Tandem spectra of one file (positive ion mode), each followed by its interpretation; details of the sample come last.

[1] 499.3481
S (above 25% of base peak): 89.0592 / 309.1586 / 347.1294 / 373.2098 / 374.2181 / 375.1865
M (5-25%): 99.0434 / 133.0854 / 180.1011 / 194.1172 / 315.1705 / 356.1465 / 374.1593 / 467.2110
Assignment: Tentative composition C24H51O10+. A better scan would help confirm this. Observed at 7.4 min.

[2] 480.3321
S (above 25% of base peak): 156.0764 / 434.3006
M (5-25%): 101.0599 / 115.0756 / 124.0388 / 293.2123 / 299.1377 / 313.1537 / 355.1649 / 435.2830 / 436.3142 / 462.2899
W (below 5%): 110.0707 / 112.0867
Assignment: Likely Ala-CA, CC(NC(=O)CCC(C)C1CCC2C3C(O)CC4CC(O)CCC4(C)C3CC(O)C12C)C(=O)O or a close isomer (C27H45NO6, [M+H]+). Likely class: Steroids and steroid derivatives. A better scan would help confirm this. Observed at 7.4 min.
Peak assignments: 434.3006 = C26H42O5+•; 124.0388 = C6H6NO2+; 115.0756 = C6H11O2+; 101.0599 = C5H9O2+
Structure candidates for C27H45NO6 [M+H]+, most likely first: 0.19 CC(CCC(=O)NCCC(=O)O)C1CCC2C3C(O)CC4CC(O)CCC4(C)C3CC(O)C12C; 0.09 Cholylsarcosine, CC(CCC(=O)N(C)CC(=O)O)C1CCC2C3C(O)CC4CC(O)CCC4(C)C3CC(O)C12C; 0.06 Ala-CA, CC(NC(=O)CCC(C)C1CCC2C3C(O)CC4CC(O)CCC4(C)C3CC(O)C12C)C(=O)O; 0.66 none of these

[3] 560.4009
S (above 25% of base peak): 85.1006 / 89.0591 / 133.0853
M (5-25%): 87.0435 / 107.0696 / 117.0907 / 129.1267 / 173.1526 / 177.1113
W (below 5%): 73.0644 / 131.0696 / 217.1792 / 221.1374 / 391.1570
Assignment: [M+NH4]+ of C26H54O11; best candidate, uncertain: CCCCCCOCCOCCOCCOCCOCCOCCOCCOCCOCCOCCO. Likely class: Organooxygen compounds. Observed at 7.5 min.
Peak assignments: 217.1792 = C12H25O3+; 177.1113 = C8H17O4+; 173.1526 = C10H21O2+; 133.0853 = C6H13O3+; 131.0696 = C6H11O3+; 129.1267 = C8H17O+; 117.0907 = C6H13O2+; 107.0696 = C4H11O3+; 89.0591 = C4H9O2+; 87.0435 = C4H7O2+; 85.1006 = C6H13+; 73.0644 = C4H9O+
Structure candidates for C26H54O11 [M+NH4]+, most likely first: 0.52 CCCCCCOCCOCCOCCOCCOCCOCCOCCOCCOCCOCCO; 0.03 CCC(C)CCOCCOCCOCCOCCOCCOCCOCCOCCOCCOCCO (in silico); 0.45 none of these

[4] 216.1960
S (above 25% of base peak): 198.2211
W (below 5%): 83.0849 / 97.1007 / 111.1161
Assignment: The ion is C12H26NO2+. Observed at 7.5 min.

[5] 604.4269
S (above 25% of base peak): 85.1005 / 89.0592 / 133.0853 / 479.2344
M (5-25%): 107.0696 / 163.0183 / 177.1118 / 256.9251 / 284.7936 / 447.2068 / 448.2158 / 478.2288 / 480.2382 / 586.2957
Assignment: Tentative composition C28H62NO12+. Observed at 7.5 min.
Peak assignments: 177.1118 = C8H17O4+; 133.0853 = C6H13O3+; 107.0696 = C4H11O3+; 89.0592 = C4H9O2+; 85.1005 = C6H13+

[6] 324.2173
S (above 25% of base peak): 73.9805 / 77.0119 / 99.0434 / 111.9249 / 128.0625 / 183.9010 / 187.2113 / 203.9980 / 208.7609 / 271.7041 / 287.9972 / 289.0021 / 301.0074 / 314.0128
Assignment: Tentative composition C18H30NO4+. Observed at 7.6 min.

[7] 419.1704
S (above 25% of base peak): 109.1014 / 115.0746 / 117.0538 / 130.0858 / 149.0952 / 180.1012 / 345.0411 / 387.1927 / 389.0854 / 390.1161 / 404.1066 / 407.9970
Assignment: Tentative composition C22H27O8+. A better scan would help confirm this. Observed at 7.6 min.

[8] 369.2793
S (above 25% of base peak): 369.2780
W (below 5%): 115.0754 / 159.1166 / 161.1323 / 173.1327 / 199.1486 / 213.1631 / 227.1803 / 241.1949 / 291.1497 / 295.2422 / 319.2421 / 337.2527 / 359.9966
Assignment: C25H37O2+; most likely C25H40O4 as [M+H-2H2O]+. No structure assigned. Observed at 7.7 min.

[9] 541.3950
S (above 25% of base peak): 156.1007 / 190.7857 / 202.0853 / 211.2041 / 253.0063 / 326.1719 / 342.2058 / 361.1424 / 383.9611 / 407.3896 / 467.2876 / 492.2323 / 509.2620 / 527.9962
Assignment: Tentative composition C27H57O10+. A better scan would help confirm this. Observed at 7.7 min.

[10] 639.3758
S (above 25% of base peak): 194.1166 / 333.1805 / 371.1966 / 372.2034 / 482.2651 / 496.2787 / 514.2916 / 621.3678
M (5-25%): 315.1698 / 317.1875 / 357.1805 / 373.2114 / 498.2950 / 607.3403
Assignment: C35H51N4O7+; most likely C35H50N4O7 as [M+H]+. No structure assigned. Likely class: Tetrapyrroles and derivatives. A better scan would help confirm this. Observed at 7.7 min.
Peak assignments: 514.2916 = C33H40NO4+ (loss of C2H11N3O3); 498.2950 = C28H40N3O5+ (loss of C7H11NO2); 496.2787 = C28H38N3O5+ (loss of C7H13NO2); 482.2651 = C29H38O6+•; 373.2114 = C21H29N2O4+; 372.2034 = C21H28N2O4+•; 371.1966 = C24H25N3O+•; 333.1805 = C18H25N2O4+; 317.1875 = C21H23N3+•; 315.1698 = C18H23N2O3+; 194.1166 = C11H16NO2+

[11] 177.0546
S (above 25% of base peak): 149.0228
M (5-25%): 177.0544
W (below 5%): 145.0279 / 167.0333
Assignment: [M+H-H2O]+ of C10H10O4; best candidate, uncertain: Monoethyl phthalate, CCOC(=O)c1ccccc1C(=O)O. Observed at 7.8 min.
Peak assignments: 177.0544 = precursor; 149.0228 = C8H5O3+ (loss of C2H4)
Structure candidates for C10H10O4 [M+H-H2O]+, most likely first: 0.64 Monoethyl phthalate, CCOC(=O)c1ccccc1C(=O)O; 0.36 none of these

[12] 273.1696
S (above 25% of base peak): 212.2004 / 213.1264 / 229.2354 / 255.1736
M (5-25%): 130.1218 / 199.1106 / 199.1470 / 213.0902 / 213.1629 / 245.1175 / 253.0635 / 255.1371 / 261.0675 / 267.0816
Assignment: Tentative composition C14H25O5+. This ion alone may not settle the call. Observed at 7.8 min.

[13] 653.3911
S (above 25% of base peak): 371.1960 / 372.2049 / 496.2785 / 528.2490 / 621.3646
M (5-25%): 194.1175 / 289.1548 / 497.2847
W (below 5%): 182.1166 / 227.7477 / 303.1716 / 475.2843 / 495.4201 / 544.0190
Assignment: Tentative composition C36H53N4O7+. Observed at 7.8 min.
Peak assignments: 496.2785 = C28H38N3O5+ (loss of C8H15NO2); 372.2049 = C24H26N3O+; 371.1960 = C21H27N2O4+; 194.1175 = C11H16NO2+

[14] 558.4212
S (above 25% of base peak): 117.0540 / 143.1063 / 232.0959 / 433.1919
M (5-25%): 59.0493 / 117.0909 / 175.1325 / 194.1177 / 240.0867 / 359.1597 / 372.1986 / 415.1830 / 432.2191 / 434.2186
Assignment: The ion is C27H60NO10+. A better scan would help confirm this. Observed at 7.9 min.

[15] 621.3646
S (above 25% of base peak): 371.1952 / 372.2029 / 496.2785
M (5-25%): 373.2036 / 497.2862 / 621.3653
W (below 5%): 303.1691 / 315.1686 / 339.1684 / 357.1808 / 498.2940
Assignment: C35H49N4O6+; most likely C35H48N4O6 as [M+H]+. No structure assigned. Likely class: Tetrapyrroles and derivatives. Observed at 7.9 min.
Peak assignments: 621.3653 = precursor; 496.2785 = C28H38N3O5+ (loss of C7H11NO); 372.2029 = C21H28N2O4+•; 371.1952 = C21H27N2O4+
Structure candidates for C35H48N4O6 [M+H]+, most likely first: 0.18 CCC1=C(C)C(Cc2[nH]c(C=C3N=C(CC4NC(=O)C(C)C4CC)C(C)=C3CCC(=O)OC)c(CCC(=O)OC)c2C)NC1=O (in silico); 0.82 none of these

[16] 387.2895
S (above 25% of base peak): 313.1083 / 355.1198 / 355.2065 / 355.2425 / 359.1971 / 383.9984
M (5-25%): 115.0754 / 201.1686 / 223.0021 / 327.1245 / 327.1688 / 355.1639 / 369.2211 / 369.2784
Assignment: The ion is C25H39O3+. A better scan would help confirm this. Observed at 7.9 min.

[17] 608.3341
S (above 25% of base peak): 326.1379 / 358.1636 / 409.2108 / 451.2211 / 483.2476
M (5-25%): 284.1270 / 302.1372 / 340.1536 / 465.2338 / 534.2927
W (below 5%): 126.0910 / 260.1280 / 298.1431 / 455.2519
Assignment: Formula candidates: C34H46N3O7+ 0.14. Observed at 7.9 min.

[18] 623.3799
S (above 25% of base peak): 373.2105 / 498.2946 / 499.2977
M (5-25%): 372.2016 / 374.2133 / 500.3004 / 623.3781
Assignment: Tentative composition C35H51N4O6+. Observed at 7.9 min.
Peak assignments: 623.3781 = precursor; 498.2946 = C28H40N3O5+ (loss of C7H11NO); 373.2105 = C21H29N2O4+

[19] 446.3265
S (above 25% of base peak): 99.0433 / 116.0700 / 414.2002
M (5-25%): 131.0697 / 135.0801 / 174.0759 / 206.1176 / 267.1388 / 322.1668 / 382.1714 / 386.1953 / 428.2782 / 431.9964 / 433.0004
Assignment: The ion is C27H44NO4+. A better scan would help confirm this. Observed at 8.1 min.

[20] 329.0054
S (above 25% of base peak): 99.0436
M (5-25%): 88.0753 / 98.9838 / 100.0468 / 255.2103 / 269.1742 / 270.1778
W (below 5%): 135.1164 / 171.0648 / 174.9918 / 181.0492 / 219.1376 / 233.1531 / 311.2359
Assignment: Low-mass fragments fit 99.0436 C5H7O2+, 88.0753 C4H10NO+. Formula candidates: C12H10O9P+ 0.22. Observed at 8.1 min.

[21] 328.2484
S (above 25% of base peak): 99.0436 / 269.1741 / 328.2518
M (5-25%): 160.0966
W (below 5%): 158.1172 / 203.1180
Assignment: Neutral losses: C3H9N to 269.1741. Formula candidates: C18H34NO4+ 0.90. Under C18H34NO4+: assigned ions: 269.1741 C15H25O4+, 160.0966 C7H14NO3+, 99.0436 C5H7O2+. Observed at 8.2 min.

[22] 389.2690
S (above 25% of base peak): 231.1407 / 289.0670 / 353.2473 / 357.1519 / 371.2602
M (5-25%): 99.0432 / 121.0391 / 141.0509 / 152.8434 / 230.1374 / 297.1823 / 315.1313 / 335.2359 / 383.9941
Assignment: C24H37O4+; most likely C24H36O4 as [M+H]+. No structure assigned. Observed at 8.2 min.

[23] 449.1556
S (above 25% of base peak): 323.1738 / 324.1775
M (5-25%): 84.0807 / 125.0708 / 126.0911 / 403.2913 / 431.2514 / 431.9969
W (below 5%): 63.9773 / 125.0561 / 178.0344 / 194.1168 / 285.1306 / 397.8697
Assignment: Low-mass fragments fit 126.0911 C7H12NO+, 125.0708 C6H9N2O+, 84.0807 C5H10N+. Observed at 8.2 min.

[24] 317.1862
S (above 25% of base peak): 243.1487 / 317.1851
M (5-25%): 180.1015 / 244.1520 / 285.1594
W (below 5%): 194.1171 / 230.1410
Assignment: [M+H]+ of C18H24N2O3; a weak lead is CCC1=C(C)C(=O)NC1=Cc1[nH]c(C)c(CCC(=O)OC)c1C or something close to it. Likely class: Tetrapyrroles and derivatives. Observed at 8.2 min.
Peak assignments: 317.1851 = precursor; 285.1594 = C17H21N2O2+ (loss of CH4O); 243.1487 = C15H19N2O+ (loss of C3H6O2); 180.1015 = C10H14NO2+ (loss of C8H11NO)
Structure candidates for C18H24N2O3 [M+H]+, most likely first: 0.14 CCC1=C(C)C(=O)NC1=Cc1[nH]c(C)c(CCC(=O)OC)c1C; 0.04 CCC1=C(C)C(=O)NC1=Cc1[nH]c(C)c(C)c1CCC(=O)OC; 0.82 none of these

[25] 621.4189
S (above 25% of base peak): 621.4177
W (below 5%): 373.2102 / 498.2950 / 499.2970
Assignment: Tentative composition C30H62NaO11+. This ion alone may not settle the call. Observed at 8.3 min.

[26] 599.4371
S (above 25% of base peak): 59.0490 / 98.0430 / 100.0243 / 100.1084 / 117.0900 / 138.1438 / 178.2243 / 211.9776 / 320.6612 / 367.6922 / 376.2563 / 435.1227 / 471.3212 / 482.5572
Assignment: [M+H]+ of C30H62O11; a weak lead is PPG (10), CC(O)COC(C)COC(C)COC(C)COC(C)COC(C)COC(C)COC(C)COC(C)COC(C)CO or something close to it. Observed at 8.3 min.

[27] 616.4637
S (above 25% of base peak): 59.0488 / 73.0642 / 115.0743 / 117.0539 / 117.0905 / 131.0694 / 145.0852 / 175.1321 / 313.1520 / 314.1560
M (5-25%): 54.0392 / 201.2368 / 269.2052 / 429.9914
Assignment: [M+NH4]+ of C30H62O11; best candidate, uncertain: PPG (10), CC(O)COC(C)COC(C)COC(C)COC(C)COC(C)COC(C)COC(C)COC(C)COC(C)CO. Likely class: Organooxygen compounds. Observed at 8.3 min.
Peak assignments: 175.1321 = C9H19O3+; 145.0852 = C7H13O3+; 131.0694 = C6H11O3+; 117.0905 = C6H13O2+; 117.0539 = C5H9O3+; 115.0743 = C6H11O2+; 73.0642 = C4H9O+; 59.0488 = C3H7O+
Structure candidates for C30H62O11 [M+NH4]+, most likely first: 0.50 PPG (10), CC(O)COC(C)COC(C)COC(C)COC(C)COC(C)COC(C)COC(C)COC(C)COC(C)CO; 0.50 none of these

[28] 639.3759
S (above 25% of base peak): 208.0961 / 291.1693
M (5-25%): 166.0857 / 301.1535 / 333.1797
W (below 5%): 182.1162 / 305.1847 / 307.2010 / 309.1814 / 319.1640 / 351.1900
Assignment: Low-mass fragments fit 166.0857 C9H12NO2+. Formula candidates: C35H51N4O7+ 0.29. Observed at 8.4 min.

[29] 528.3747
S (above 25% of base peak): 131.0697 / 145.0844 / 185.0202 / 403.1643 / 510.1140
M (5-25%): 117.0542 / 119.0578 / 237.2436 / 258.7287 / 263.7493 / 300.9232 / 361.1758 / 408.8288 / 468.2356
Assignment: The ion is C25H54NO10+. A better scan would help confirm this. Observed at 8.4 min.

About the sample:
Source given for the study: environmental samples
Acquired on: LTQ Orbitrap Elite
Setting: river water (Tijuana River)
Extract: PPL solid-phase extraction
Material: seawater or river water
Method: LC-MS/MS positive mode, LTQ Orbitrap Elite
Site: Tijuana River
Latitude and longitude as deposited: 32.55 N, 117.08 W
Data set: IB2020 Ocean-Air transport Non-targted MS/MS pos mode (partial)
